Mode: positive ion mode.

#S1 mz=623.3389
81.0698 3 C6H9+
83.0855 3 C6H11+
93.0699 2 C7H9+
95.0854 3 C7H11+
97.1012 5 C7H13+
107.0855 4 C8H11+
109.1012 3 C8H13+
123.1166 3 C9H15+
125.0959 8 C8H13O+
163.1114 3 C11H15O+
189.1120 7 C9H17O4+
209.1146 16 C10H18NaO3+
211.0938 11 C9H16NaO4+
227.1274 12 C12H19O4+
435.2348 20 C22H36NaO7+ loss of C9H16O4
436.2380 3
437.2137 10 C21H34NaO8+ loss of C10H18O3
623.3376 100 precursor
ID: C31H52NaO11+; most likely C31H52O11 as [M+Na]+. No structure assigned. Estimated probability 0.81. Eluted at 6.2 min.

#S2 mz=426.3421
57.0702 15 C4H9+
71.0856 35 C5H11+
73.0648 6 C4H9O+
85.1012 20 C6H13+
89.0597 100 C4H9O2+
133.0859 51 C6H13O3+
171.1743 4 C11H23O+
177.1122 17 C8H17O4+
215.2005 11 C13H27O2+
259.2270 4
283.1750 14 C12H27O7+ loss of C9H21N
409.3157 29 C21H45O7+ loss of NH3
410.3192 5
ID: Tentatively CCCCCCCCCOCCOCCOCCOCCOCCOCCO or a related isomer (C21H44O7, [M+NH4]+). Likely class: Organooxygen compounds. Estimated probability 0.51. Eluted at 6.1 min.
Possible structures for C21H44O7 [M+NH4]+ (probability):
- CCCCCCCCCOCCOCCOCCOCCOCCOCCO: 0.37
- CC(C)CCCCCCOCCOCCOCCOCCOCCOCCO (in silico): 0.04
- none of these: 0.59

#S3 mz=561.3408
59.0494 6 C3H7O+
71.0493 5 C4H7O+
81.0698 9 C6H9+
83.0490 6 C5H7O+
83.0855 8 C6H11+
93.0699 7 C7H9+
95.0855 11 C7H11+
97.1011 8 C7H13+
99.0440 7 C5H7O2+
107.0854 8 C8H11+
109.1010 6 C8H13+
123.0803 6 C8H11O+
125.0960 13 C8H13O+
189.1122 8 C9H17O4+
227.1272 9 C12H19O4+
345.2040 5 C19H30NaO4+
401.2285 7 C22H34NaO5+ loss of C8H16O3
561.3383 100 precursor
ID: C30H50NaO8+; most likely C30H50O8 as [M+Na]+. No structure assigned. A better scan would help confirm this. Estimated probability 0.82. Eluted at 6.1 min.

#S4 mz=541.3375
55.0545 18 C4H7+
67.0543 49 C5H7+
81.0699 22 C6H9+
83.0855 25 C6H11+
93.0698 15 C7H9+
95.0854 20 C7H11+
97.1011 57 C7H13+
107.0855 29 C8H11+
109.1011 71 C8H13+
125.0960 100 C8H13O+
143.1066 23 C8H15O2+
153.0909 23 C9H13O2+
173.1174 18 C9H17O3+
189.1120 88 C9H17O4+
227.1275 46 C12H19O4+
369.2267 47 C20H33O6+ loss of C9H16O3
399.2371 28 C21H35O7+ loss of C8H14O2
541.3380 67 precursor
ID: Best ion formula, uncertain: C29H49O9+. A better scan would help confirm this. Estimated probability 0.74. Eluted at 6.1 min.

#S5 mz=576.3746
59.0494 24 C3H7O+
67.0543 30 C5H7+
81.0698 24 C6H9+
83.0854 24 C6H11+
95.0854 25 C7H11+
97.1011 53 C7H13+
107.0855 27 C8H11+
109.1012 52 C8H13+
125.0960 90 C8H13O+
173.1173 24 C9H17O3+
189.1120 82 C9H17O4+
227.1275 100 C12H19O4+
245.1378 32 C12H21O5+
369.2267 59 C20H33O6+
371.2426 27 C20H35O6+
387.2385 28 C20H35O7+ loss of C9H19NO3
399.2373 60 C21H35O7+ loss of C8H19NO3
541.3378 59 C29H49O9+ loss of H2O + NH3
ID: Best ion formula, uncertain: C29H54NO10+. Eluted at 6.1 min.

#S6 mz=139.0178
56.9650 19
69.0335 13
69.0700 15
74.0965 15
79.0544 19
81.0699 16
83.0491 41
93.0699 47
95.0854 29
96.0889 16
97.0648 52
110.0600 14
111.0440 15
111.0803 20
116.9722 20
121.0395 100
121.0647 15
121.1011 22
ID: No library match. No confident formula. Eluted at 6.2 min.

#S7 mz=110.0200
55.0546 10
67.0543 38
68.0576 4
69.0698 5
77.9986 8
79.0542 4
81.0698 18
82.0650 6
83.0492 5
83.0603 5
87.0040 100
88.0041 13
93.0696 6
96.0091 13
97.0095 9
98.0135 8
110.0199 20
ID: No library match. No confident formula. Eluted at 6.2 min.

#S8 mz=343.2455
57.0701 12 C4H9+
67.0543 6 C5H7+
69.0699 6 C5H9+
71.0856 7 C5H11+
81.0698 10 C6H9+
83.0854 7 C6H11+
95.0854 9 C7H11+
97.1011 7 C7H13+
105.0335 20
109.1011 7 C8H13+
125.0960 7 C8H13O+
141.1272 10 C9H17O+
149.0595 7
163.0752 18
223.2055 10 C15H27O+ loss of C2H9NaO4
240.2319 6
325.2380 8
343.2455 100 precursor
ID: C17H36NaO5+; most likely C17H36O5 as [M+Na]+. No structure assigned. Likely class: Organooxygen compounds. This ion alone may not settle the call. Estimated probability 0.90. Eluted at 6.1 min.

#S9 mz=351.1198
57.0702 7 C4H9+
67.0544 9 C5H7+
69.0700 8 C5H9+
71.0856 13 C5H11+
81.0699 14 C6H9+
93.0698 8 C7H9+
95.0855 13 C7H11+
99.0804 12 C6H11O+
107.0854 9 C8H11+
109.1012 9 C8H13+
121.1013 8 C9H13+
133.1011 8 C10H13+
135.1167 7 C10H15+
140.0375 18
151.1116 15 C10H15O+
227.2000 7
277.2160 18
351.1200 100 precursor
ID: The ion is C19H20NaO5+. Likely class: Benzene and substituted derivatives. This ion alone may not settle the call. Estimated probability 0.93. Eluted at 6.3 min.

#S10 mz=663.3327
81.0699 2 C6H9+
83.0855 2 C6H11+
89.0597 3 C4H9O2+
95.0855 3 C7H11+
97.1011 4 C7H13+
99.0441 2 C5H7O2+
107.0854 3 C8H11+
125.0960 8 C8H13O+
135.1167 2 C10H15+
163.1117 3 C11H15O+
189.1120 5 C9H17O4+
211.0941 8 C9H16NaO4+
227.1275 12 C12H19O4+
249.1095 39 C12H18NaO4+
250.1125 2
437.2140 11 C21H34NaO8+
475.2296 18 C24H36NaO8+ loss of C9H16O4
663.3311 100 precursor
ID: Best ion formula, uncertain: C33H52NaO12+. This ion alone may not settle the call. Estimated probability 0.54. Eluted at 6.2 min.

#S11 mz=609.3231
55.0545 2 C4H7+
67.0544 3 C5H7+
81.0699 2 C6H9+
83.0855 3 C6H11+
89.0597 2 C4H9O2+
93.0699 2 C7H9+
97.1011 7 C7H13+
107.0855 3 C8H11+
109.1012 5 C8H13+
125.0960 11 C8H13O+
189.1120 9 C9H17O4+
195.0992 9 C9H16NaO3+
211.0940 13 C9H16NaO4+
227.1277 11 C12H19O4+
421.2182 20 C21H34NaO7+ loss of C9H16O4
422.2215 3
437.2141 10 C21H34NaO8+ loss of C9H16O3
609.3212 100 precursor
ID: Best ion formula, uncertain: C30H50NaO11+. Eluted at 6.2 min.

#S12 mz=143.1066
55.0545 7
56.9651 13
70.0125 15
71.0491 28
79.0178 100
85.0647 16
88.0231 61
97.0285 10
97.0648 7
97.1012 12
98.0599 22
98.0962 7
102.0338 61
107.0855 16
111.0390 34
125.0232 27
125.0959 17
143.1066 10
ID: C8H15O2+; most likely C8H14O2 as [M+H]+. No structure assigned. Some main peaks are unassigned, so the spectrum may be mixed. Eluted at 6.4 min.

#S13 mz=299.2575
57.0702 76 C4H9+
67.0543 36 C5H7+
69.0699 63 C5H9+
71.0856 88 C5H11+
81.0699 100 C6H9+
83.0855 77 C6H11+
85.1011 31 C6H13+
95.0855 97 C7H11+
97.1011 79 C7H13+
107.0855 25 C8H11+ loss of C10H24O3
109.1012 59 C8H13+ loss of C10H22O3
111.1168 39 C8H15+ loss of C10H20O3
123.1167 42 C9H15+ loss of C9H20O3
141.1273 47 C9H17O+ loss of C9H18O2
155.1429 52 C10H19O+ loss of C8H16O2
245.2263 44 C18H29+ loss of 3 H2O
263.2365 38 C18H31O+ loss of 2 H2O
299.2577 42 precursor
ID: C18H35O3+; most likely C18H34O3 as [M+H]+. No structure assigned. Likely class: Fatty Acyls. Estimated probability 0.84. Eluted at 6.2 min.
Possible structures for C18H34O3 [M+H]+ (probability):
- 9-Oxooctadecanoic acid, CCCCCCCCCC(=O)CCCCCCCC(=O)O: 0.30
- 10-Oxooctadecanoic acid, CCCCCCCCC(=O)CCCCCCCCC(=O)O: 0.05
- FA 18:1+1O, CCCCCCCCC1OC1CCCCCCCC(=O)O: 0.04
- none of these: 0.61

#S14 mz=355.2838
55.0545 32 C4H7+
67.0543 30 C5H7+
69.0699 34 C5H9+
81.0698 61 C6H9+
83.0854 36 C6H11+
95.0854 63 C7H11+
101.0596 100 C5H9O2+
109.1011 42 C8H13+
111.0439 100 C6H7O2+
121.1011 33 C9H13+
129.0544 71 C6H9O3+
147.0650 41 C6H11O4+
187.1116 63 C13H15O+ loss of C8H24O3
191.1793 29 C14H23+ loss of C7H16O4
209.1898 29 C14H25O+ loss of C7H14O3
245.2261 40 C18H29+ loss of C3H10O4
263.2367 44 C18H31O+ loss of C3H8O3
315.1949 99
ID: C21H39O4+; most likely C21H38O4 as [M+H]+. No structure assigned. Estimated probability 0.82. Eluted at 6.3 min.

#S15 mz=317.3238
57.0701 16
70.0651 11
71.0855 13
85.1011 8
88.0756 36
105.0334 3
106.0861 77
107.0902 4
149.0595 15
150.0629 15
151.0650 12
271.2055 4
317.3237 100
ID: Best ion formula, uncertain: C19H42NO2+. The selected precursor is its M+1 isotope peak. Estimated probability 0.58. Eluted at 6.1 min.

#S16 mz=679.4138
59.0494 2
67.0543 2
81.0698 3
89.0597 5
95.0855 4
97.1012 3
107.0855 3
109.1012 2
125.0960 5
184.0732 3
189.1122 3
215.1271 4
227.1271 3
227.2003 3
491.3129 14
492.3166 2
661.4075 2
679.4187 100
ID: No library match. No confident formula. By mass alone: 125.0960 C8H13O+, 109.1012 C8H13+, 107.0855 C8H11+, 97.1012 C7H13+, 95.0855 C7H11+, 89.0597 C4H9O2+, 81.0698 C6H9+, 67.0543 C5H7+, 59.0494 C3H7O+. Often a marker: 89.0597 (polyethylene glycol unit); isomers are possible. Eluted at 6.3 min.

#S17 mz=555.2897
57.0702 18 C4H9+
67.0543 10 C5H7+
71.0856 17 C5H11+
81.0699 15 C6H9+
83.0855 14 C6H11+
85.1012 11 C6H13+
95.0855 20 C7H11+
97.1011 12 C7H13+
98.9841 19 H4O4P+
107.0854 7 C8H11+
109.1011 17 C8H13+
125.0961 14 C8H13O+
155.0103 100 C3H8O5P+
189.1120 10 C9H17O4+
227.1272 9 C12H19O4+
239.2368 8 C16H31O+
313.2735 64 C19H37O3+
317.0629 7 C9H18O10P+
ID: Likely the lipid LPI 16:0 (C25H49O12P, [M+H-H2O]+). Estimated probability 0.80. Eluted at 6.3 min.

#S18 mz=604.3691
67.0543 13 C5H7+
83.0855 10 C6H11+
89.0596 13 C4H9O2+
97.1011 28 C7H13+
107.0854 10 C8H11+
109.1011 23 C8H13+
125.0960 48 C8H13O+
171.1015 10 C9H15O3+
173.1172 10 C9H17O3+
189.1120 61 C9H17O4+
227.1275 100 C12H19O4+
245.1378 8 C12H21O5+
381.2266 11 C21H33O6+
397.2216 30 C21H33O7+
399.2372 60 C21H35O7+
415.2320 27 C21H35O8+ loss of C9H19NO3
551.3212 12 C30H47O9+ loss of 2 H2O + NH3
569.3310 32 C30H49O10+ loss of H2O + NH3
ID: Best ion formula, uncertain: C30H54NO11+. Eluted at 6.2 min.

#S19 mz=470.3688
57.0701 27 C4H9+
59.0494 6 C3H7O+
69.0699 6 C5H9+
71.0855 54 C5H11+
81.0698 6 C6H9+
85.1011 18 C6H13+
89.0596 100 C4H9O2+
95.0855 7 C7H11+
107.0854 6 C8H11+
109.1011 6 C8H13+
133.0858 52 C6H13O3+
155.1429 6 C10H19O+
171.1742 5 C11H23O+
177.1120 21 C8H17O4+
215.2003 8 C13H27O2+
283.1750 8 C12H27O7+ loss of C11H25NO
327.2001 7 C14H31O8+ loss of C9H21N
453.3401 29
ID: Tentatively CCCCCCCCCOCCOCCOCCOCCOCCOCCOCCO or a related isomer (C23H48O8, [M+NH4]+). Likely class: Organooxygen compounds. Estimated probability 0.52. Eluted at 6.1 min.
Possible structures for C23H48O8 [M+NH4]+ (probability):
- CCCCCCCCCOCCOCCOCCOCCOCCOCCOCCO: 0.39
- none of these: 0.61

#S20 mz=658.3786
81.0699 5 C6H9+
83.0855 7 C6H11+
93.0699 5 C7H9+
95.0855 7 C7H11+
97.1012 12 C7H13+
107.0855 8 C8H11+
125.0961 23 C8H13O+
135.1167 10 C10H15+
153.0909 5 C9H13O2+
163.1116 19 C11H15O+
171.1015 6 C9H15O3+
189.1122 27 C9H17O4+
227.1276 100 C12H19O4+
228.1308 6
397.2219 32 C21H33O7+
415.2325 19 C21H35O8+
453.2481 31 C24H37O8+
623.3412 21 C33H51O11+ loss of H2O + NH3
ID: Best ion formula, uncertain: C33H56NO12+. This ion alone may not settle the call. Estimated probability 0.66. Eluted at 6.2 min.

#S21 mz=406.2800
57.0701 21 C4H9+
67.0544 5 C5H7+
81.0699 6 C6H9+
83.0854 6 C6H11+
97.1011 17 C7H13+
107.0854 7 C8H11+
109.1011 9 C8H13+
125.0960 32 C8H13O+
127.1116 22 C8H15O+
135.0804 5 C9H11O+
171.1015 6 C9H15O3+
189.1121 33 C9H17O4+
201.1484 100 C11H21O3+
202.1518 8
227.1275 48
245.1381 55 C12H21O5+ loss of C8H19NO2
371.2426 35 C20H35O6+ loss of H2O + NH3
372.2448 6
ID: Best ion formula, uncertain: C20H40NO7+. Eluted at 6.0 min.

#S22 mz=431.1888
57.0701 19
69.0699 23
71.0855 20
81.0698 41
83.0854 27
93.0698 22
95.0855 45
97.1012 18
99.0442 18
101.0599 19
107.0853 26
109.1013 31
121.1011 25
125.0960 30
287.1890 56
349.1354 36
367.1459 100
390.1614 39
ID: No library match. No confident formula. By mass alone: 125.0960 C8H13O+, 121.1011 C9H13+, 109.1013 C8H13+, 107.0853 C8H11+, 101.0599 C5H9O2+, 99.0442 C5H7O2+, 97.1012 C7H13+, 95.0855 C7H11+, 93.0698 C7H9+, 83.0854 C6H11+, 81.0698 C6H9+, 71.0855 C5H11+, 69.0699 C5H9+, 57.0701 C4H9+. Eluted at 6.4 min.

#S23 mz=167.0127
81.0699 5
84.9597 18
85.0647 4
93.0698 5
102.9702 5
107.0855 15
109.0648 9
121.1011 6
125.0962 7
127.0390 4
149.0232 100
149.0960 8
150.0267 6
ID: Likely inorganic or metal-containing ion. A better scan would help confirm this. Estimated probability 0.78. Eluted at 6.3 min.

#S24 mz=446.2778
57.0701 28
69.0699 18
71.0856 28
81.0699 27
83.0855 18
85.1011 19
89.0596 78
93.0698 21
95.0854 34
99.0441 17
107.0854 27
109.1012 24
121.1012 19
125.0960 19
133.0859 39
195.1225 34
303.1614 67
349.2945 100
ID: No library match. No confident formula. By mass alone: 133.0859 C6H13O3+, 125.0960 C8H13O+, 121.1012 C9H13+, 109.1012 C8H13+, 107.0854 C8H11+, 99.0441 C5H7O2+, 95.0854 C7H11+, 93.0698 C7H9+, 89.0596 C4H9O2+, 85.1011 C6H13+, 83.0855 C6H11+, 81.0699 C6H9+, 71.0856 C5H11+, 69.0699 C5H9+, 57.0701 C4H9+. Often a marker: 133.0859 (polyethylene glycol unit), 89.0596 (polyethylene glycol unit); isomers are possible. Eluted at 6.3 min.

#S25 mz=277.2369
57.0701 23 C4H9+
69.0699 6 C5H9+
71.0855 44 C5H11+
81.0699 9 C6H9+ loss of C9H24O4
85.1011 23 C6H13+ loss of C9H20O4
89.0596 100
93.0698 9 C7H9+ loss of C8H24O4
95.0855 7 C7H11+ loss of C8H22O4
107.0702 7 C4H11O3+ loss of C11H22O
107.0854 7 C8H11+ loss of C7H22O4
119.0855 5 C9H11+ loss of C6H22O4
121.1010 5 C9H13+ loss of C6H20O4
130.0862 5
133.0858 18
133.1009 6 C10H13+ loss of C5H20O4
135.1167 7 C10H15+ loss of C5H18O4
151.0963 32 C6H15O4+ loss of C9H18
259.2058 4
ID: [M+H]+ of C15H32O4; best candidate, uncertain: 2-[2-(2-nonoxyethoxy)ethoxy]ethanol, CCCCCCCCCOCCOCCOCCO. Likely class: Organooxygen compounds. Estimated probability 0.60. Eluted at 6.1 min.
Possible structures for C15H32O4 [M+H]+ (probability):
- 2-[2-(2-nonoxyethoxy)ethoxy]ethanol, CCCCCCCCCOCCOCCOCCO: 0.60
- none of these: 0.40

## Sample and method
Source given for the study: built environment
Mass spectrometer: Q Exactive
Preparation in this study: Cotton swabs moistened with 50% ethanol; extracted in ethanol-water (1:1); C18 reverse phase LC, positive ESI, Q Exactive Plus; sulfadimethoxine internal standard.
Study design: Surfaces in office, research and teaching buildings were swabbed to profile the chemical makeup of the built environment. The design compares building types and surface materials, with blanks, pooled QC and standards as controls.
Extract: 50% ethanol
Material: metal surface swab
Surface location: stair_handrail
Method: C18 positive ESI Q Exactive Plus
Setting: teaching building
Study: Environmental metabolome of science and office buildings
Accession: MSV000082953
